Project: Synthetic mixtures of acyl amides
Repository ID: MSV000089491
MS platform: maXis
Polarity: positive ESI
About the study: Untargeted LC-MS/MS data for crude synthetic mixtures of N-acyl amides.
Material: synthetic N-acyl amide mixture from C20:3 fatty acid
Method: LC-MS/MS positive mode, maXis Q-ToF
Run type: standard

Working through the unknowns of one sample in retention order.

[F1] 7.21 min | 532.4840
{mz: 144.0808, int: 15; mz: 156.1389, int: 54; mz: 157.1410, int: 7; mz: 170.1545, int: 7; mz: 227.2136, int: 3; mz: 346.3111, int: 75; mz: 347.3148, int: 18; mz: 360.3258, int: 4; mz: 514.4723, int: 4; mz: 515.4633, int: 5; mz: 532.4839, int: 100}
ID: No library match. Ranked ion formulas (unconfirmed): C33H62N3O2+ (68% of fragment height). The first would be C33H61N3O2 as [M+H]+. If C33H62N3O2+: assigned ions: 514.4723 C33H60N3O+, 360.3258 C24H42NO+, 346.3111 C23H40NO+, 170.1545 C10H20NO+, 156.1389 C9H18NO+.

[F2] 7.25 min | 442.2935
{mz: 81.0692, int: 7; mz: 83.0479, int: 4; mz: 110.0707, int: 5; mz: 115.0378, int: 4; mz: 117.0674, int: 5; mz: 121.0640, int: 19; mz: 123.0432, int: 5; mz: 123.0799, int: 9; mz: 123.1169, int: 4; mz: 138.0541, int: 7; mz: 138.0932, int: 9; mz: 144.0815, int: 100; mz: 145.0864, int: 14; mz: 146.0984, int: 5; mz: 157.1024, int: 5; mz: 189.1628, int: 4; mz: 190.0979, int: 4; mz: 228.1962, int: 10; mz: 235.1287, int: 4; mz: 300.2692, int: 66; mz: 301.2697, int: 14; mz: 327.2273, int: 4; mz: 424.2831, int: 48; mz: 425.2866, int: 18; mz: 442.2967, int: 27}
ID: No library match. No formula scored well. Mass differences fit H2O to 424.2831.

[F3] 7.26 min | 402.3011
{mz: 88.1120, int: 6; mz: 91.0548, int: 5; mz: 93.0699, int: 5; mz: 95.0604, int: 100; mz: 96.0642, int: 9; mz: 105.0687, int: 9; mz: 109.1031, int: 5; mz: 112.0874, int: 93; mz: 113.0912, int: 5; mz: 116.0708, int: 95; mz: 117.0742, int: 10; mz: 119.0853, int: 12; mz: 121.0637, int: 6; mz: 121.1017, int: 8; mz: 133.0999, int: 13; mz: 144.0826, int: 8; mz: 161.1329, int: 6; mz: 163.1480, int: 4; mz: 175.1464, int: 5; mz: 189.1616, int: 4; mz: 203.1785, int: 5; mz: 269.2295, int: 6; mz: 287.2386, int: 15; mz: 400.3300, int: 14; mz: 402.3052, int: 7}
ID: Likely formula C25H39NO3 ([M+H]+, ion C25H40NO3+).

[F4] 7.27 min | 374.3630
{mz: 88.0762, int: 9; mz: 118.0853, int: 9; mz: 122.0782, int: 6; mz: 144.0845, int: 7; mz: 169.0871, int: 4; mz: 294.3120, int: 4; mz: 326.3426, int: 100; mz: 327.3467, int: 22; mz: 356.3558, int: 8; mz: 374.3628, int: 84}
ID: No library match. Ranked ion formulas (unconfirmed): C22H48NO3+ (40% of fragment height). The first would be C22H47NO3 as [M+H]+. If C22H48NO3+: peaks explained: 326.3426 C21H44NO+, 88.0762 C4H10NO+.

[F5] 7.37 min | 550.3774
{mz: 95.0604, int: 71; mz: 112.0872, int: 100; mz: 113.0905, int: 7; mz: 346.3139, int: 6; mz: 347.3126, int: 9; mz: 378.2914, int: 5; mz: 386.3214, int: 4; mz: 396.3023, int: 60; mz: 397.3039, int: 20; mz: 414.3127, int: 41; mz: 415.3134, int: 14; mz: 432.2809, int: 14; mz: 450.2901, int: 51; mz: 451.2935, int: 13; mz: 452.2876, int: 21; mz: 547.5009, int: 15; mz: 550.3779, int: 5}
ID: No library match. No formula scored well. Small ions: 112.0872 C5H10N3+, 95.0604 C5H7N2+.

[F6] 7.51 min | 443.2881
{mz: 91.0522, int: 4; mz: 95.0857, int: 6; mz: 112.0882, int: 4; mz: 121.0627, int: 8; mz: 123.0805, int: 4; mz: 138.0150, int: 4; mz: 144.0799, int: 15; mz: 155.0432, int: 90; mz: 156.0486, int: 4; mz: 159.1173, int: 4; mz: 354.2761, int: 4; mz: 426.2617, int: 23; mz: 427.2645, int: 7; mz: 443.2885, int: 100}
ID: Likely formula C24H40N2O4 ([M+Na]+, ion C24H40N2NaO4+).
Annotated peaks: m/z 443.2885 C24H40N2NaO4+ (precursor) | m/z 426.2617 C24H37NNaO4+ | m/z 354.2761 C22H37NNaO+ | m/z 159.1173 C12H15+ | m/z 155.0432 C4H8N2NaO3+ | m/z 123.0805 C8H11O+ | m/z 121.0627 C6H10NaO+ | m/z 95.0857 C7H11+

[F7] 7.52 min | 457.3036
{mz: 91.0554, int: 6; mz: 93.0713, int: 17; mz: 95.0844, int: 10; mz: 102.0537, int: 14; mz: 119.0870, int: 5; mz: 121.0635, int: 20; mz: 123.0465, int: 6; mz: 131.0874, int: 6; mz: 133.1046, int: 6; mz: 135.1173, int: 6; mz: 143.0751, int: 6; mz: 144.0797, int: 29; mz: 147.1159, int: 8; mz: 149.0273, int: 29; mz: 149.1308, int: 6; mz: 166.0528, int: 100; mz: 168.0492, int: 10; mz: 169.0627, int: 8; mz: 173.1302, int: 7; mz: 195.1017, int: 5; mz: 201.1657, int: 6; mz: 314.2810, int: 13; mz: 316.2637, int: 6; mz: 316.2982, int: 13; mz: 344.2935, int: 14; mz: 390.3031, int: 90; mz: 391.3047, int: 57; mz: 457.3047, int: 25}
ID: Tentative composition C25H42N2NaO4+. A better scan would help confirm this.

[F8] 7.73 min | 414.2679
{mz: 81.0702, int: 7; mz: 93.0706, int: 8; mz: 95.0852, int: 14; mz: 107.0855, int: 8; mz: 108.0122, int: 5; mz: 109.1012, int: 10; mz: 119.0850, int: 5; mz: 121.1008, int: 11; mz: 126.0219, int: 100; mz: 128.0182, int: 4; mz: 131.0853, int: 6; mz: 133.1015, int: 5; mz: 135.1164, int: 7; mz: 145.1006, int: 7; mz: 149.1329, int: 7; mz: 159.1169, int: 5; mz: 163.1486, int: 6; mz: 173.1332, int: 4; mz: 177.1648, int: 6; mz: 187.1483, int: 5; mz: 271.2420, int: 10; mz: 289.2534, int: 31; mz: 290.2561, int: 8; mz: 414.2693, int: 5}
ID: Tentatively the lipid FA 20:3 amide of taurine (C22H39NO4S, [M+H]+).
Annotated peaks: m/z 414.2693 C22H40NO4S+ (precursor) | m/z 289.2534 C20H33O+ | m/z 271.2420 C20H31+ | m/z 187.1483 C14H19+ | m/z 177.1648 C13H21+ | m/z 173.1332 C13H17+ | m/z 163.1486 C12H19+ | m/z 159.1169 C12H15+ | m/z 149.1329 C11H17+ | m/z 145.1006 C11H13+ | m/z 135.1164 C10H15+ | m/z 133.1015 C10H13+ | m/z 131.0853 C10H11+ | m/z 126.0219 C2H8NO3S+ | m/z 121.1008 C9H13+ | m/z 119.0850 C9H11+ | m/z 109.1012 C8H13+ | m/z 108.0122 C2H6NO2S+ | m/z 107.0855 C8H11+ | m/z 95.0852 C7H11+ | m/z 93.0706 C7H9+ | m/z 81.0702 C6H9+

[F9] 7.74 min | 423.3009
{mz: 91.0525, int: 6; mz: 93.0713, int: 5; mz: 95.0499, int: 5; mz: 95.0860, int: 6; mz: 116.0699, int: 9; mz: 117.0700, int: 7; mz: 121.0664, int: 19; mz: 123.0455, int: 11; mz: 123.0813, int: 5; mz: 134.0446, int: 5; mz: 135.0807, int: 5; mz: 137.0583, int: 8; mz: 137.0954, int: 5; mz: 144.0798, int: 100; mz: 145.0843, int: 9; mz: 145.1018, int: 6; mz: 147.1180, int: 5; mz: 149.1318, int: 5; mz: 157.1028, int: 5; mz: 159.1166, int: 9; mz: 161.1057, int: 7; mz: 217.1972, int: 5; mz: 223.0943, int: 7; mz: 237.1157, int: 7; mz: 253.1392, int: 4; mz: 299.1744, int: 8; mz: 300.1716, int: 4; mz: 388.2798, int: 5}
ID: Likely formula C27H38N2O2 ([M+H]+, ion C27H39N2O2+).

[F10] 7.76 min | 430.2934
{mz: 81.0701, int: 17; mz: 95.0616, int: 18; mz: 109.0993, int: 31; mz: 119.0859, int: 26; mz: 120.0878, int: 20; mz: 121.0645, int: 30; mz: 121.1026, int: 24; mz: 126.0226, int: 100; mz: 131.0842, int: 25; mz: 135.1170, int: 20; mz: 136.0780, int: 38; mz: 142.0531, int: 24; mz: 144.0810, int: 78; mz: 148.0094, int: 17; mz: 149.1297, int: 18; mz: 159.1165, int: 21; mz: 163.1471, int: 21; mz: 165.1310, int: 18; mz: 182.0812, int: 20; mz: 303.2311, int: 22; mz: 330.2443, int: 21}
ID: Tentative composition C24H41NNaO4+. A better scan would help confirm this.
Annotated peaks: m/z 330.2443 C21H32NO2+ | m/z 303.2311 C20H31O2+ | m/z 182.0812 C9H12NO3+ | m/z 159.1165 C12H15+ | m/z 135.1170 C10H15+ | m/z 121.0645 C8H9O+ | m/z 119.0859 C9H11+ | m/z 81.0701 C6H9+

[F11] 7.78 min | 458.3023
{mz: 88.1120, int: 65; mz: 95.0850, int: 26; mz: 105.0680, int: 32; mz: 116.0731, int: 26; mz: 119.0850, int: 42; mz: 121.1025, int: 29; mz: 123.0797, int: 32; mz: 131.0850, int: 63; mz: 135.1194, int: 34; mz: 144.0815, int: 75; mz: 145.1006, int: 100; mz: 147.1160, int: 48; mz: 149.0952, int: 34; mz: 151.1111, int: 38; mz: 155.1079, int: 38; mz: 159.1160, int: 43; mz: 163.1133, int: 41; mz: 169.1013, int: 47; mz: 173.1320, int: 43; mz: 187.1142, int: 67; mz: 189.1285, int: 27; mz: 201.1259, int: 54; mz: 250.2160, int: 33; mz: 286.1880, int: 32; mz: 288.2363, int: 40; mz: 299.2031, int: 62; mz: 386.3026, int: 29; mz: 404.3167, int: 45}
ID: Tentative composition C26H40N3O4+.
Annotated peaks: m/z 250.2160 C16H28NO+ | m/z 201.1259 C12H15N3+• | m/z 189.1285 C13H17O+ | m/z 173.1320 C13H17+ | m/z 169.1013 C13H13+ | m/z 159.1160 C12H15+ | m/z 151.1111 C10H15O+ | m/z 149.0952 C8H11N3+• | m/z 147.1160 C11H15+ | m/z 145.1006 C11H13+ | m/z 131.0850 C10H11+ | m/z 123.0797 C8H11O+ | m/z 119.0850 C9H11+ | m/z 95.0850 C7H11+ | m/z 88.1120 C5H14N+

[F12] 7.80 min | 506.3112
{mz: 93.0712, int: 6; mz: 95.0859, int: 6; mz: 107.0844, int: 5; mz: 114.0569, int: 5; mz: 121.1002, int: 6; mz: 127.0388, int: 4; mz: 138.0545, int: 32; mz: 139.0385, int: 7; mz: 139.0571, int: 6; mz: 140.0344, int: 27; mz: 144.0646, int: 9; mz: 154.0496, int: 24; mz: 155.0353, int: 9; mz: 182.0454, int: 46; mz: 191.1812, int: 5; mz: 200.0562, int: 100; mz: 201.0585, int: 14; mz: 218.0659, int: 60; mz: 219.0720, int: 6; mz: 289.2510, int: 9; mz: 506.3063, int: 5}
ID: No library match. No formula scored well. Small ions: 140.0344 C6H6NO3+, 95.0859 C7H11+.

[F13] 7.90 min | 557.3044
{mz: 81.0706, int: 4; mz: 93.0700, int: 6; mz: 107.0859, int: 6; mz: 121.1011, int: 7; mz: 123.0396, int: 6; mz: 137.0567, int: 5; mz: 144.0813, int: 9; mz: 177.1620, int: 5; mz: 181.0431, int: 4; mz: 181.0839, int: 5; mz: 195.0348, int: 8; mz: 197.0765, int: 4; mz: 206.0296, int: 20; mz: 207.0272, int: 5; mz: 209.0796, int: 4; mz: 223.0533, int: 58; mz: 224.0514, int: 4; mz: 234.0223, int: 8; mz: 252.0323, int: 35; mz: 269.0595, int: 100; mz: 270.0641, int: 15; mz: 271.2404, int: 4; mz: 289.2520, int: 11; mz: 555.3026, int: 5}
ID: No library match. No formula scored well. Small ions: 121.1011 C9H13+, 107.0859 C8H11+, 93.0700 C7H9+.

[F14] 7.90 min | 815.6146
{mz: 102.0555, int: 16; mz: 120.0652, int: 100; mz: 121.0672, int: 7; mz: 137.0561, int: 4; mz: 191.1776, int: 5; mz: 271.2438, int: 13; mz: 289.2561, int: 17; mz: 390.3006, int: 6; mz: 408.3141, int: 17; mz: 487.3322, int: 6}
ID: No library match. No formula scored well. Small ions: 120.0652 C4H10NO3+, 102.0555 C4H8NO2+.

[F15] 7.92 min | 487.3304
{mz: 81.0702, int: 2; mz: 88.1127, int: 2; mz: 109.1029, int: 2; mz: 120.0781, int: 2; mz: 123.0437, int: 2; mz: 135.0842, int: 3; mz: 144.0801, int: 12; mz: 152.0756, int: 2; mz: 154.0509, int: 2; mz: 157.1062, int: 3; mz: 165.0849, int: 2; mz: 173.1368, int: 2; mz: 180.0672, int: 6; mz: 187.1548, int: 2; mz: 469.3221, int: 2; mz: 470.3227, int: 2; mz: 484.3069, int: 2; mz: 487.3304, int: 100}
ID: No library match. No formula scored well. Small ions: 88.1127 C5H14N+, 81.0702 C6H9+.
